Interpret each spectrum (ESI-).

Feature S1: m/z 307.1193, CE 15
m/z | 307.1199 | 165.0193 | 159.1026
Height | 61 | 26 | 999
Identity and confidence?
[M-H]- of C16H20O6; probably Mono-(2-ethyl-5-carboxypentyl) phthalate, CCC(CCCC(=O)O)COC(=O)c1ccccc1C(=O)O or a near isomer. Confidence 0.72.
Peaks:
307.1199 C16H19O6- (precursor)
159.1026 C8H15O3- (loss of C8H4O3)
Ranked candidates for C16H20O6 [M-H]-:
Mono-(2-ethyl-5-carboxypentyl) phthalate, CCC(CCCC(=O)O)COC(=O)c1ccccc1C(=O)O: 36%
none of these: 64%

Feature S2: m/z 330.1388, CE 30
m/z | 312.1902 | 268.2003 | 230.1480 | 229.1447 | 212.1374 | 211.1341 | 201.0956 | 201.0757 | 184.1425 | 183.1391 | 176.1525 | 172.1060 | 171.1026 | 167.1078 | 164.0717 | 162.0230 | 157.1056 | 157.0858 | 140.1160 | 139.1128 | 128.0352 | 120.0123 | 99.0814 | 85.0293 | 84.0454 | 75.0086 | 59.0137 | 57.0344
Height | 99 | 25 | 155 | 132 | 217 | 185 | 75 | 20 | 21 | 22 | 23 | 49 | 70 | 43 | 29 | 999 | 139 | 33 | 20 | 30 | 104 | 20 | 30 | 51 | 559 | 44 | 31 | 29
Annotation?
Tentative composition C15H24NO5S-. Confidence 0.51.
Peaks:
229.1447 C12H21O4- (loss of C3H3NOS)
211.1341 C12H19O3- (loss of C3H5NO2S)
201.0956 C10H17O2S- (loss of C5H7NO3)
171.1026 C9H15O3- (loss of C6H9NO2S)
167.1078 C10H15O2- (loss of C5H9NO3S)
162.0230 C5H8NO3S- (loss of C10H16O2)
157.1056 C9H17S- (loss of C6H7NO5)
128.0352 C5H6NO3-
85.0293 C4H5O2-
84.0454 C4H6NO-
75.0086 C2H3O3-

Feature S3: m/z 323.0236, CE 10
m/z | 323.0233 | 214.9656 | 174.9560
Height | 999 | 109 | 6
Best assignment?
Ion C14H11O7S-, likely [M-H]- of C14H12O7S; structure open. This scan alone may not settle the call. Confidence 0.92.

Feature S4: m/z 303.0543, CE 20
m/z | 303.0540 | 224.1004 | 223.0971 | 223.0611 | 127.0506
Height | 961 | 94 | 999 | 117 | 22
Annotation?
Losses from the precursor: SO3 to 223.0971. Ranked ion formulas (unconfirmed): C12H15O7S- 0.31.

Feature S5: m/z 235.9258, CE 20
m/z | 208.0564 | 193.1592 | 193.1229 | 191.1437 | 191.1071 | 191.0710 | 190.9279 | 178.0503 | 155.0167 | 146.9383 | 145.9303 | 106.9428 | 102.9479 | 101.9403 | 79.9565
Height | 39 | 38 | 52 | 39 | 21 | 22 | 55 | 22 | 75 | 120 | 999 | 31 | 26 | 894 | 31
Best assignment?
Reads as inorganic or metal-containing ion. Confidence 0.80.

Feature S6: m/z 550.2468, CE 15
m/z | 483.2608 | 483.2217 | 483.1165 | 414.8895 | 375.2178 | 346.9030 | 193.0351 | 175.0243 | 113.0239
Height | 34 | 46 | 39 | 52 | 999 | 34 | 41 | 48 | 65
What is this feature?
Ranked ion formulas (unconfirmed): C28H40NO8S- 0.12.

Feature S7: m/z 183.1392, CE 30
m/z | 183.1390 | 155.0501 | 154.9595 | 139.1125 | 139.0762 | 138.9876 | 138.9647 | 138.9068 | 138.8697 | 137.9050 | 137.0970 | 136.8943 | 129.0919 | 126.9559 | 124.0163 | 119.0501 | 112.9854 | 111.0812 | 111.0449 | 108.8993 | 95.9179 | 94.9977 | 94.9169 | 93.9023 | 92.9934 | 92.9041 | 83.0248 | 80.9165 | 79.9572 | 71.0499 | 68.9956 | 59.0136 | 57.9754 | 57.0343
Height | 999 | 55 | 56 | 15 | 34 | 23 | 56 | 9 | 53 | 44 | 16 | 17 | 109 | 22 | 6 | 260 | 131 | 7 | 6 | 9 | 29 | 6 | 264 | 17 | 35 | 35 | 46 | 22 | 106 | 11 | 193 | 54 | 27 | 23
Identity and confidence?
Ion C11H19O2-, likely [M-H]- of C11H20O2; structure open.

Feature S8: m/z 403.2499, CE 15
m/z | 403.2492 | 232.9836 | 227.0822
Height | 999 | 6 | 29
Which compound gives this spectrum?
Tentative composition C24H35O5-. This scan alone may not settle the call.

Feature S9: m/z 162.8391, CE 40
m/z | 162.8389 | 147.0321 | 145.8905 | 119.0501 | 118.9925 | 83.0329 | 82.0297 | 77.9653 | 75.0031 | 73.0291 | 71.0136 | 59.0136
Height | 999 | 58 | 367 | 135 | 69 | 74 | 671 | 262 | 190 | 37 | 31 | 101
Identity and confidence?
Unknown.

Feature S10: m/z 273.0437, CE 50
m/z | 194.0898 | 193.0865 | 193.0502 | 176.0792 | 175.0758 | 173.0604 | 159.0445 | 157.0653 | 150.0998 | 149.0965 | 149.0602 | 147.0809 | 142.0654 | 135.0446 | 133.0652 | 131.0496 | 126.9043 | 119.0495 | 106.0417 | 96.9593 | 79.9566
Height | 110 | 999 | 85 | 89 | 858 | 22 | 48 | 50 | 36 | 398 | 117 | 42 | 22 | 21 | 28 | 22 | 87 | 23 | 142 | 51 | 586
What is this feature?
Ion C11H13O6S-, likely [M-H]- of C11H14O6S; structure open. Confidence 0.82.
Peaks:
193.0865 C11H13O3- (loss of SO3)
193.0502 C10H9O4- (loss of CH4O2S)
175.0758 C11H11O2- (loss of H2O4S)
159.0445 C10H7O2- (loss of CH6O4S)
149.0965 C10H13O- (loss of CO5S)
149.0602 C9H9O2- (loss of C2H4O4S)
147.0809 C10H11O- (loss of CH2O5S)
106.0417 C7H6O-•
96.9593 HO4S- (loss of C11H12O2)
Ranked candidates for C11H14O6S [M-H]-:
5-(4'-hydroxyphenyl)-valeric acid-4'-O-sulphate, O=C(O)CCCCc1ccc(OS(=O)(=O)O)cc1: 9%
O=C(O)CCCCc1cccc(OS(=O)(=O)O)c1 (in silico): 3%
none of these: 88%

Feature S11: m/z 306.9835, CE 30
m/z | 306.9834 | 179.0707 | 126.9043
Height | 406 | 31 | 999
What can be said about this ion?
Ranked ion formulas (unconfirmed): C10H12BrO6- 0.19.

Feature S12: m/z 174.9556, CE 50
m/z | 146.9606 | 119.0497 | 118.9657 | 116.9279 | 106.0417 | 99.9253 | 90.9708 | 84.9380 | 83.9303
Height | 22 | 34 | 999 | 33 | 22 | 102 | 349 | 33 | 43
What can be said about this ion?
Reads as inorganic or metal-containing ion. Confidence 0.80.

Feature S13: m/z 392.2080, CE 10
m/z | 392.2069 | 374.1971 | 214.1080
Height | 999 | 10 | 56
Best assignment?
Ion C21H30NO6-, likely [M-H]- of C21H31NO6; structure open. This scan alone may not settle the call. Confidence 0.92.
Peaks:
392.2069 C21H30NO6- (precursor)
374.1971 C21H28NO5- (loss of H2O)
214.1080 C10H16NO4- (loss of C11H14O2)

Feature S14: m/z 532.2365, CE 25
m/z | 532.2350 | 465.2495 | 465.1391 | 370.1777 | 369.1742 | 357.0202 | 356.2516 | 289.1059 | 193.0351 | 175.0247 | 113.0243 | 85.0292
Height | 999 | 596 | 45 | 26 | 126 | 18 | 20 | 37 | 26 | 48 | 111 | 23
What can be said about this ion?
Ion C26H39NNaO7S-, likely [M+Na-2H]- of C26H41NO7S; structure open. Another ion of the same compound would help confirm this. Confidence 0.88.
Peaks:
532.2350 C26H39NNaO7S- (precursor)
193.0351 C6H9O7-
175.0247 C6H7O6-
113.0243 C5H5O3-

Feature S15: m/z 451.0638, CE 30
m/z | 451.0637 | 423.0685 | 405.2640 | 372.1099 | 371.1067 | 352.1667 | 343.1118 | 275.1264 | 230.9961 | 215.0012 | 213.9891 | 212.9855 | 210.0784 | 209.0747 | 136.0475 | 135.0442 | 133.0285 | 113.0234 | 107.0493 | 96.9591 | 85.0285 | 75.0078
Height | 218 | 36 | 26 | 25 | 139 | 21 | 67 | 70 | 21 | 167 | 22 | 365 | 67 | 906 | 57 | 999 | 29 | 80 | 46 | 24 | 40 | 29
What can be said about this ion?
Losses from the precursor: SO3 to 371.1067. Ranked ion formulas (unconfirmed): C19H19N2O7S2- 0.09.

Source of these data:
Source given for the study: Homo sapiens
Study: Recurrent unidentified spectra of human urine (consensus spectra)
